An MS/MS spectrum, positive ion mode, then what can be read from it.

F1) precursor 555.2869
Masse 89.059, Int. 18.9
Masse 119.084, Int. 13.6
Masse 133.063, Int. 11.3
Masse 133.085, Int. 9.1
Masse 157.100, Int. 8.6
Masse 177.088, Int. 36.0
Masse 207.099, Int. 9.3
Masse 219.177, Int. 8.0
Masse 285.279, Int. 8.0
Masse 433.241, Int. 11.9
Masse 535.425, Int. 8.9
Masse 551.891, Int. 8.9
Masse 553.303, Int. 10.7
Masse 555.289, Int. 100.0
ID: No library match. No formula scored well. Low-mass fragments fit 157.100 C12H13+, 133.085 C6H13O3+, 119.084 C9H11+, 89.059 C4H9O2+. Often a marker: 133.085 (polyethylene glycol unit), 89.059 (polyethylene glycol unit); isomers are possible. Observed at 11.3 min.

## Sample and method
Study organism: Sediment community
Instrument: maXis
Study design: Standards and controls accompanying a study of the metabolome of Belizean sediment. The runs include pure compound standards, a resin blank and sediment extracts made with different solvents.
Run details: material: sediment extract; extract: ethyl acetate; method: maXis
Dataset: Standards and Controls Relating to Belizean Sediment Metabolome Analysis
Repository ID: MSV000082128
